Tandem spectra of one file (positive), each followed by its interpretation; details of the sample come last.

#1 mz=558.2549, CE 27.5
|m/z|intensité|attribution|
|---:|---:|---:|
|69.034|49|C4H5O+|
|81.071|49|C6H9+|
|85.029|146|C4H5O2+|
|97.029|42|C5H5O2+|
|169.050|54|C8H9O4+|
|179.034|86|C9H7O4+|
|181.050|100|C9H9O4+|
|197.045|450|C9H9O5+|
|223.060|57|C11H11O5+|
|265.107|999|C14H17O5+|
What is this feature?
Ion formula probably C26H40NO12+. Confidence 0.82.

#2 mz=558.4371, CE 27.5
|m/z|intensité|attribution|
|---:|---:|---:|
|57.071|214|C4H9+|
|71.086|204|C5H11+|
|81.034|396|C5H5O+|
|81.071|200|C6H9+|
|83.086|246|C6H11+|
|193.123|312|C12H17O2+|
|211.133|511|C12H19O3+|
|285.170|433|C15H25O5+|
|313.274|636|C19H37O3+|
|523.400|999|C31H55O6+ loss of H2O + NH3|
Best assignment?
Ion formula probably C31H60NO7+.

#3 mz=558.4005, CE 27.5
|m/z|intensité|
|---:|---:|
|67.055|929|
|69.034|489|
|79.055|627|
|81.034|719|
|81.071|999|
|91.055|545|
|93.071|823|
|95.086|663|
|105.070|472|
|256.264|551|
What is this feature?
Low-mass fragments fit 105.070 C8H9+, 95.086 C7H11+, 93.071 C7H9+, 91.055 C7H7+, 81.071 C6H9+, 81.034 C5H5O+, 79.055 C6H7+. No formula scored well. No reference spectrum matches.

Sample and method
Study organism: Pleuropterus multiflorus
Instrument: Q Exactive
Dataset: Reference metabolome of Pleuropterus multiflorus, several tissues, redundant spectra removed
